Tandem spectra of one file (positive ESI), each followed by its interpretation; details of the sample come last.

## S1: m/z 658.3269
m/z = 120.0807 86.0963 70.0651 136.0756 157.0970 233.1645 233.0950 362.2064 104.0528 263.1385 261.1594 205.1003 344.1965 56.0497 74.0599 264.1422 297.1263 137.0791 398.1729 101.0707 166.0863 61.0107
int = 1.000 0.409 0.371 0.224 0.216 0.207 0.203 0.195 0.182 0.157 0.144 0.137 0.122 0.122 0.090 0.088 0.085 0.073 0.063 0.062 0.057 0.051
annotation = [C8H10N+] [C5H12N+] [C4H8N+] [C8H10NO+] [C7H13N2O2+] [C14H21N2O+] - [C19H28N3O4+] [C4H10NS+] [C14H19N2O3+] [C15H21N2O2+] - - [C3H6N+] [C3H8NO+] [C15H22NOS+] - - [C18H28N3O5S+] [C4H9N2O+] [C9H12NO2+] [C2H5S+]
Result: C33H48N5O7S+; most likely C33H47N5O7S as [M+H]+. No structure assigned. RT 4.9 min.

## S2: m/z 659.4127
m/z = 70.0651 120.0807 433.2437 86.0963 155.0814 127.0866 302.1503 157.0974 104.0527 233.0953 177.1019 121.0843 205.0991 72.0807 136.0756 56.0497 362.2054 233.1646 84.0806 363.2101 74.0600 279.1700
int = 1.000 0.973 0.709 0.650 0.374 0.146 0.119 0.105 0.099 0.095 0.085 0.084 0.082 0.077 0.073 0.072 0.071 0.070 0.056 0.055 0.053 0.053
annotation = [C4H8N+] [C8H10N+] [C22H33N4O5+] [C5H12N+] [C7H11N2O2+] [C6H11N2O+] [C16H20N3O3+] [C7H13N2O2+] - [C17H13O+] [C10H13N2O+] - - [C4H10N+] [C8H10NO+] [C3H6N+] - [C14H21N2O+] [C5H10N+] - [C3H8NO+] [C15H23N2O3+]
Result: Best ion formula, uncertain: C34H55N6O7+. RT 4.9 min.

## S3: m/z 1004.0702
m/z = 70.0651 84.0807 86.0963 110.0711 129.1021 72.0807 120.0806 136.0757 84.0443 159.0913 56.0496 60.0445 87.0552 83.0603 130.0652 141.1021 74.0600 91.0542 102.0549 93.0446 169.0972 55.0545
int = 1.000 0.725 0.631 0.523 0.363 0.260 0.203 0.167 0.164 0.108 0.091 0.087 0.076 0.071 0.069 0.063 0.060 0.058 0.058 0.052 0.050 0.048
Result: Low-mass fragments fit 169.0972 C8H13N2O2+, 159.0913 C10H11N2+, 141.1021 C7H13N2O+, 136.0757 C8H10NO+, 130.0652 C9H8N+, 129.1021 C6H13N2O+, 120.0806 C8H10N+, 110.0711 C5H8N3+, 102.0549 C4H8NO2+, 93.0446 C5H5N2+, 91.0542 C7H7+, 87.0552 C3H7N2O+, 86.0963 C5H12N+, 84.0807 C5H10N+, 84.0443 C4H6NO+, 83.0603 C4H7N2+, 74.0600 C3H8NO+, 72.0807 C4H10N+, 70.0651 C4H8N+, 60.0445 C2H6NO+, 56.0496 C3H6N+. Often a marker: 136.0757 (tyrosine immonium), 120.0806 (phenylalanine immonium), 110.0711 (histidine immonium); isomers are possible. No formula scored well. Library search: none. RT 4.8 min.

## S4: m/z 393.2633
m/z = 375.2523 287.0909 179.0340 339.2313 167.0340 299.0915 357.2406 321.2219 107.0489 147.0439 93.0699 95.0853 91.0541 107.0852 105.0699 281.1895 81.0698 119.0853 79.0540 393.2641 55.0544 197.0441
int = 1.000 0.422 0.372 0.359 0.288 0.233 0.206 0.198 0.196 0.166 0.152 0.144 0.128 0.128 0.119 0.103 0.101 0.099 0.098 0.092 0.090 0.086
annotation = [C23H35O4+] - [C9H7O4+] [C23H31O2+] [C8H7O4+] - [C23H33O3+] [C23H29O+] [C7H7O+] [C9H7O2+] [C7H9+] [C7H11+] [C7H7+] [C8H11+] [C8H9+] [C20H25O+] [C6H9+] [C9H11+] [C6H7+] [C23H37O5+ (precursor)] [C4H7+] [C9H9O5+]
Result: C23H37O5+; most likely C23H36O5 as [M+H]+. No structure assigned. RT 5.4 min.
Possible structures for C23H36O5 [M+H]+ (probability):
CC(CC(=O)O)C1CCC2C3C(=O)CC4CC(O)CCC4(C)C3CC(O)C12C (17%)
20,22-dihydrodigoxigenin, CC12CCC(O)CC1CCC1C2CC(O)C2(C)C(C3COC(=O)C3)CCC12O (12%)
something else (71%)

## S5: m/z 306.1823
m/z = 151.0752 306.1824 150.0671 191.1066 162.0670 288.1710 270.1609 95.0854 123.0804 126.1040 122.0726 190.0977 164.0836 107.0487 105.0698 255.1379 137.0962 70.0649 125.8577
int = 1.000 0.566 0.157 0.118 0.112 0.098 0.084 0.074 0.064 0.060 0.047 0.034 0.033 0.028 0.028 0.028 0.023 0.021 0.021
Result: Low-mass fragments fit 123.0804 C8H11O+, 95.0854 C7H11+. Candidate ion formulas, none certain: C14H29NO4P+ (score 0.19, explains 93%); C16H24N3O3+ (score 0.13, explains 94%). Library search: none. RT 6.9 min.

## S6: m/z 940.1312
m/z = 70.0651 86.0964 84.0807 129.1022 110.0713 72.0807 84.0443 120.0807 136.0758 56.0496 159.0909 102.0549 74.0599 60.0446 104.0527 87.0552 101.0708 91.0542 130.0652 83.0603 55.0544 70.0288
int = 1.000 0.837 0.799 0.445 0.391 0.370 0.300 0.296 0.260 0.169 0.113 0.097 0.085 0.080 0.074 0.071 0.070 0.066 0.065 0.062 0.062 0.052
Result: Low-mass fragments fit 159.0909 C10H11N2+, 136.0758 C8H10NO+, 130.0652 C9H8N+, 129.1022 C6H13N2O+, 120.0807 C8H10N+, 110.0713 C5H8N3+, 102.0549 C4H8NO2+, 101.0708 C4H9N2O+, 91.0542 C7H7+, 87.0552 C3H7N2O+, 86.0964 C5H12N+, 84.0807 C5H10N+, 84.0443 C4H6NO+, 83.0603 C4H7N2+, 74.0599 C3H8NO+, 72.0807 C4H10N+, 70.0651 C4H8N+, 70.0288 C3H4NO+, 60.0446 C2H6NO+, 56.0496 C3H6N+, 55.0544 C4H7+. Often a marker: 136.0758 (tyrosine immonium), 120.0807 (phenylalanine immonium), 110.0713 (histidine immonium); isomers are possible. No formula scored well. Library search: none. RT 5.0 min.

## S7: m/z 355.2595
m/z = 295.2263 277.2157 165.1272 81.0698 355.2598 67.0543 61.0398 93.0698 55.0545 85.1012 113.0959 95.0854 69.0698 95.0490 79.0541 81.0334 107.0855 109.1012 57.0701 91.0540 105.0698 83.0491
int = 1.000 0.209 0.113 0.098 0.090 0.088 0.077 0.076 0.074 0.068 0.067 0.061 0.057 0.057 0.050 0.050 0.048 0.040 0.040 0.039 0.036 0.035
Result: Candidate ion formulas, none certain: C19H35N2O4+ (score 0.62, explains 100%). The first would be C19H34N2O4 as [M+H]+. Under C19H35N2O4+: main product ions: 295.2263 C18H31O3+, 277.2157 C18H29O2+, 165.1272 C11H17O+, 113.0959 C7H13O+, 109.1012 C8H13+, 107.0855 C8H11+, 95.0854 C7H11+, 95.0490 C6H7O+, 93.0698 C7H9+, 85.1012 C6H13+, 81.0698 C6H9+, 81.0334 C5H5O+, 79.0541 C6H7+, 69.0698 C5H9+, 67.0543 C5H7+, 55.0545 C4H7+. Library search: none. RT 5.5 min.

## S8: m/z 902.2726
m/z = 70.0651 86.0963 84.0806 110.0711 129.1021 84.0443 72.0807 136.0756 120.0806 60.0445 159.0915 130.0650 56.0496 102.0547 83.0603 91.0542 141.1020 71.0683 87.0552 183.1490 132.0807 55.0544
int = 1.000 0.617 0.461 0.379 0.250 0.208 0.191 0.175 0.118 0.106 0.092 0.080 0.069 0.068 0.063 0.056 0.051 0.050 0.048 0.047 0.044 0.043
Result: Low-mass fragments fit 159.0915 C10H11N2+, 141.1020 C7H13N2O+, 136.0756 C8H10NO+, 130.0650 C9H8N+, 129.1021 C6H13N2O+, 120.0806 C8H10N+, 110.0711 C5H8N3+, 102.0547 C4H8NO2+, 91.0542 C7H7+, 86.0963 C5H12N+, 84.0806 C5H10N+, 84.0443 C4H6NO+, 83.0603 C4H7N2+, 72.0807 C4H10N+, 70.0651 C4H8N+, 60.0445 C2H6NO+, 56.0496 C3H6N+. Often a marker: 136.0756 (tyrosine immonium), 110.0711 (histidine immonium), 86.0963 (leucine or isoleucine immonium); isomers are possible. No formula scored well. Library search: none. RT 4.8 min.

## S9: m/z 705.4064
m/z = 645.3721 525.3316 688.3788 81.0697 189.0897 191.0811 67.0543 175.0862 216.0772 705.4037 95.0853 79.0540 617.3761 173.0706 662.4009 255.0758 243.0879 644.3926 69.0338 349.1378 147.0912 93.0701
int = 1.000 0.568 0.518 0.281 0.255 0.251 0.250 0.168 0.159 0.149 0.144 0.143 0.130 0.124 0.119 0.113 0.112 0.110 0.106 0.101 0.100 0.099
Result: Neutral losses: NH3 to 688.3788, HNCO to 662.4009. Candidate ion formulas, none certain: C36H57N4O10+ (score 0.52, explains 96%). Under C36H57N4O10+: fragment formulas: 688.3788 C36H54N3O10+, 662.4009 C35H56N3O9+, 645.3721 C35H53N2O9+, 617.3761 C29H53N4O10+, 525.3316 C31H45N2O5+, 349.1378 C17H21N2O6+, 255.0758 C14H11N2O3+, 243.0879 C12H11N4O2+, 216.0772 C11H10N3O2+, 191.0811 C10H11N2O2+, 175.0862 C10H11N2O+, 173.0706 C10H9N2O+, 147.0912 C9H11N2+, 95.0853 C7H11+, 93.0701 C7H9+, 81.0697 C6H9+, 79.0540 C6H7+, 69.0338 C4H5O+, 67.0543 C5H7+. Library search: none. RT 7.0 min.

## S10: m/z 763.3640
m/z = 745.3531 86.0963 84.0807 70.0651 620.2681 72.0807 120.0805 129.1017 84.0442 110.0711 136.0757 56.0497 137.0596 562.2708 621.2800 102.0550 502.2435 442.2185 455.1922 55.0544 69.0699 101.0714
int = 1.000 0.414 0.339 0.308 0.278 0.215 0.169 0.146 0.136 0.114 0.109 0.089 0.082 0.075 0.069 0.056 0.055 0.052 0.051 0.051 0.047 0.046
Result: Neutral losses: H2O to 745.3531. Low-mass fragments fit 136.0757 C8H10NO+, 120.0805 C8H10N+, 110.0711 C5H8N3+, 102.0550 C4H8NO2+, 86.0963 C5H12N+, 84.0807 C5H10N+, 84.0442 C4H6NO+, 72.0807 C4H10N+, 70.0651 C4H8N+, 56.0497 C3H6N+, 55.0544 C4H7+. Often a marker: 120.0805 (phenylalanine immonium), 86.0963 (leucine or isoleucine immonium), 84.0807 (lysine or pipecolate immonium); isomers are possible. No formula scored well. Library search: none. RT 5.2 min.

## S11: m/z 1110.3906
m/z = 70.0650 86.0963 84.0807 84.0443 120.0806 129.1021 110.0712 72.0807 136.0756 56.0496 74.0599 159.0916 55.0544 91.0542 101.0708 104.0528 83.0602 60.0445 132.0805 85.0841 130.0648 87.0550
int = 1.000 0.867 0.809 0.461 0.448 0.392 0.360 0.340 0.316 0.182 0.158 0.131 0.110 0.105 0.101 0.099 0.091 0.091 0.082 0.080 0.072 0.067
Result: Low-mass fragments fit 159.0916 C10H11N2+, 136.0756 C8H10NO+, 132.0805 C9H10N+, 130.0648 C9H8N+, 129.1021 C6H13N2O+, 120.0806 C8H10N+, 110.0712 C5H8N3+, 101.0708 C4H9N2O+, 91.0542 C7H7+, 87.0550 C3H7N2O+, 86.0963 C5H12N+, 84.0807 C5H10N+, 84.0443 C4H6NO+, 83.0602 C4H7N2+, 74.0599 C3H8NO+, 72.0807 C4H10N+, 70.0650 C4H8N+, 60.0445 C2H6NO+, 56.0496 C3H6N+, 55.0544 C4H7+. Often a marker: 136.0756 (tyrosine immonium), 120.0806 (phenylalanine immonium), 110.0712 (histidine immonium); isomers are possible. No formula scored well. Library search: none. RT 5.3 min.

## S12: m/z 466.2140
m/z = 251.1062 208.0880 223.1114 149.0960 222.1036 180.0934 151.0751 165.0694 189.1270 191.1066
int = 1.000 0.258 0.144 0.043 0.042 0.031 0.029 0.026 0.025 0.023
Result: Candidate ion formulas, none certain: C27H33NO4P+ (score 0.19, explains 95%). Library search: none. RT 7.1 min.

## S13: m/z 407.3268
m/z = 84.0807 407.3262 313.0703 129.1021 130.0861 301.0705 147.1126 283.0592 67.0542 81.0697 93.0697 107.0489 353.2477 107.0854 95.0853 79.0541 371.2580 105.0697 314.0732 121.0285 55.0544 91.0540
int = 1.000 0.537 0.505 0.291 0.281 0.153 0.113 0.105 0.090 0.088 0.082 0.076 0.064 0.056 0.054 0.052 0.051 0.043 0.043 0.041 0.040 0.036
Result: Low-mass fragments fit 147.1126 C6H15N2O2+, 130.0861 C6H12NO2+, 129.1021 C6H13N2O+, 107.0854 C8H11+, 107.0489 C7H7O+, 95.0853 C7H11+, 93.0697 C7H9+, 84.0807 C5H10N+, 81.0697 C6H9+, 79.0541 C6H7+, 67.0542 C5H7+. Often a marker: 84.0807 (lysine or pipecolate immonium); isomers are possible. No formula scored well. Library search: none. RT 6.4 min.

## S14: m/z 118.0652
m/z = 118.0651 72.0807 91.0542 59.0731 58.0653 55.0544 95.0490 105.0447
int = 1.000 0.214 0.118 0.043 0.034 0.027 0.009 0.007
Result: The ion is C8H8N+. RT 5.3 min.

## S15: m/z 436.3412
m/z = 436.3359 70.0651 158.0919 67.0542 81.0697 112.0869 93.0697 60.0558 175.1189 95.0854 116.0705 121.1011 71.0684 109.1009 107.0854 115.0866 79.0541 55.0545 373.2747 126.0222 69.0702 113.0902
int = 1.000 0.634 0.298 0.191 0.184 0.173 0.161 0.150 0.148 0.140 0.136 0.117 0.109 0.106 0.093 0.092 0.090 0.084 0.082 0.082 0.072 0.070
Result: Low-mass fragments fit 158.0919 C6H12N3O2+, 121.1011 C9H13+, 116.0705 C5H10NO2+, 115.0866 C5H11N2O+, 112.0869 C5H10N3+, 109.1009 C8H13+, 107.0854 C8H11+, 95.0854 C7H11+, 93.0697 C7H9+, 81.0697 C6H9+, 79.0541 C6H7+, 70.0651 C4H8N+, 69.0702 C5H9+, 67.0542 C5H7+, 55.0545 C4H7+. Often a marker: 70.0651 (proline immonium); isomers are possible. No formula scored well. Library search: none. RT 6.4 min.

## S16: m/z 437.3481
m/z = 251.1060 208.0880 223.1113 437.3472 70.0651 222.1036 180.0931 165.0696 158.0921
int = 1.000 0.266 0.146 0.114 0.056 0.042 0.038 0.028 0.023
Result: Best ion formula, uncertain: C24H45N4O3+. A better scan would help confirm this. Some main peaks are unassigned, so the spectrum may be mixed. RT 7.1 min.

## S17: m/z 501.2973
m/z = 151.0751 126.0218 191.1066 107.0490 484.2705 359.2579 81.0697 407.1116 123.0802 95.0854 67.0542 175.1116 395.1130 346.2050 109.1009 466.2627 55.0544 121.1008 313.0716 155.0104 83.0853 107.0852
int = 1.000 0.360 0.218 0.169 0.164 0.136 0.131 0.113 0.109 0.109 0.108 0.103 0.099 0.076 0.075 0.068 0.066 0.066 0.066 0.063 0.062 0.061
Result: Neutral losses: NH3 to 484.2705. Low-mass fragments fit 123.0802 C8H11O+, 121.1008 C9H13+, 109.1009 C8H13+, 107.0852 C8H11+, 107.0490 C7H7O+, 95.0854 C7H11+, 83.0853 C6H11+, 81.0697 C6H9+, 67.0542 C5H7+, 55.0544 C4H7+. Candidate ion formulas, none certain: C25H45N2O6S+ (score 0.42, explains 84%). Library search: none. RT 6.7 min.

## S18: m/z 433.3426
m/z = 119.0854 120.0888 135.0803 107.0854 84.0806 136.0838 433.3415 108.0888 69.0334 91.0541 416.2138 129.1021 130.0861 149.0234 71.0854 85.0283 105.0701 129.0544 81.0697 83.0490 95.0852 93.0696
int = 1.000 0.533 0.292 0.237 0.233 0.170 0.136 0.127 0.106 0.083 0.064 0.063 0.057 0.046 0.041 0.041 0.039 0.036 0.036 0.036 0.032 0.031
annotation = [C9H11+] - [C9H11O+] [C8H11+] [C5H10N+] - [C26H45N2O3+ (precursor)] - [C4H5O+] [C7H7+] - [C6H13N2O+] [C6H12NO2+] [C8H5O3+] [C5H11+] [C4H5O2+] - - - - - -
Result: Best ion formula, uncertain: C26H45N2O3+. A better scan would help confirm this. RT 6.6 min.

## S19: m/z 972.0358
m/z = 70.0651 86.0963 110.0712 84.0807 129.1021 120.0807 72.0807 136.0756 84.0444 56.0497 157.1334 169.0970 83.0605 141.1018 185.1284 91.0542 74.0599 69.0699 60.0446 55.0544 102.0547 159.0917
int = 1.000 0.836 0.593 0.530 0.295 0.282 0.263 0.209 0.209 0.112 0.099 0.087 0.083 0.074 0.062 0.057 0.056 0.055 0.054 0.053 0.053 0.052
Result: Low-mass fragments fit 169.0970 C8H13N2O2+, 159.0917 C10H11N2+, 157.1334 C8H17N2O+, 141.1018 C7H13N2O+, 136.0756 C8H10NO+, 129.1021 C6H13N2O+, 120.0807 C8H10N+, 110.0712 C5H8N3+, 102.0547 C4H8NO2+, 91.0542 C7H7+, 86.0963 C5H12N+, 84.0807 C5H10N+, 84.0444 C4H6NO+, 83.0605 C4H7N2+, 74.0599 C3H8NO+, 72.0807 C4H10N+, 70.0651 C4H8N+, 69.0699 C5H9+, 60.0446 C2H6NO+, 56.0497 C3H6N+, 55.0544 C4H7+. Often a marker: 136.0756 (tyrosine immonium), 120.0807 (phenylalanine immonium), 110.0712 (histidine immonium); isomers are possible. No formula scored well. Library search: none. RT 4.9 min.

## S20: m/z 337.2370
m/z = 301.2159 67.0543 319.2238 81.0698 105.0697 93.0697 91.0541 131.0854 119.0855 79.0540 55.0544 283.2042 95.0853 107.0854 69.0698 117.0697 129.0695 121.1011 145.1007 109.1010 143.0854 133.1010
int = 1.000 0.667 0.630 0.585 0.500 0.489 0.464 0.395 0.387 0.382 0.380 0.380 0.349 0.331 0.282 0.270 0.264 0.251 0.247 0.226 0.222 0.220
annotation = [C20H29O2+] [C5H7+] - [C6H9+] [C8H9+] [C7H9+] [C7H7+] [C10H11+] [C9H11+] [C6H7+] [C4H7+] [C20H27O+] [C7H11+] [C8H11+] [C5H9+] [C9H9+] [C10H9+] [C9H13+] [C11H13+] [C8H13+] [C11H11+] [C10H13+]
Result: C20H33O4+; most likely C20H32O4 as [M+H]+. No structure assigned. RT 5.7 min.
Possible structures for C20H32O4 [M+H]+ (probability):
PGB1, CCCCCC(O)C=CC1=C(CCCCCCC(=O)O)C(=O)CC1 (16%)
something else (84%)

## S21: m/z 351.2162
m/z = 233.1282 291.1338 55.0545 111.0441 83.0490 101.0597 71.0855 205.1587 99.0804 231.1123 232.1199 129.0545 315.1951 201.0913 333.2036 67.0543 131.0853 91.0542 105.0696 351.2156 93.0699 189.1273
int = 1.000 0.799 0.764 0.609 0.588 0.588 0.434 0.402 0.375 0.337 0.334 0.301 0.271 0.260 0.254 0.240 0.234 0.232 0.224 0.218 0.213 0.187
annotation = - - [C4H7+] [C6H7O2+] [C5H7O+] [C5H9O2+] [C5H11+] [C14H21O+] [C6H11O+] - - [C6H9O3+] [C20H27O3+] - - [C5H7+] [C10H11+] [C7H7+] [C8H9+] [C20H31O5+ (precursor)] [C7H9+] [C13H17O+]
Result: C20H31O5+; most likely C20H30O5 as [M+H]+. No structure assigned. RT 5.3 min.
Possible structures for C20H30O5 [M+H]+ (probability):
PGI3, CCC=CCC(O)C=CC1C(O)CC2OC(=CCCCC(=O)O)CC21 (15%)
something else (85%)

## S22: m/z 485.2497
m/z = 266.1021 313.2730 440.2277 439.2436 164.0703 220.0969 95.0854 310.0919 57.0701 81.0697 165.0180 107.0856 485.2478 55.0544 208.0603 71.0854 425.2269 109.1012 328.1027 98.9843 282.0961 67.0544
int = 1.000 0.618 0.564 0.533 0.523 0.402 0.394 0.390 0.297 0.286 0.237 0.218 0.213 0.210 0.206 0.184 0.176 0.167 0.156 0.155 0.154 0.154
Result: Neutral losses: CH3NO to 440.2277, CH2O2 to 439.2436. Candidate ion formulas, none certain: C23H37N2O9+ (score 0.74, explains 97%). The first would be C23H36N2O9 as [M+H]+. Under C23H37N2O9+: fragment formulas: 440.2277 C22H34NO8+, 439.2436 C22H35N2O7+, 425.2269 C21H33N2O7+, 328.1027 C14H18NO8+, 310.0919 C14H16NO7+, 282.0961 C13H16NO6+, 266.1021 C13H16NO5+, 220.0969 C12H14NO3+, 208.0603 C10H10NO4+, 165.0180 C8H5O4+, 164.0703 C9H10NO2+, 109.1012 C8H13+, 107.0856 C8H11+, 95.0854 C7H11+, 81.0697 C6H9+, 71.0854 C5H11+, 67.0544 C5H7+, 57.0701 C4H9+, 55.0544 C4H7+. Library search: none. RT 6.5 min.

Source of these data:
Organism: Mus musculus
MS platform: Q Exactive
Study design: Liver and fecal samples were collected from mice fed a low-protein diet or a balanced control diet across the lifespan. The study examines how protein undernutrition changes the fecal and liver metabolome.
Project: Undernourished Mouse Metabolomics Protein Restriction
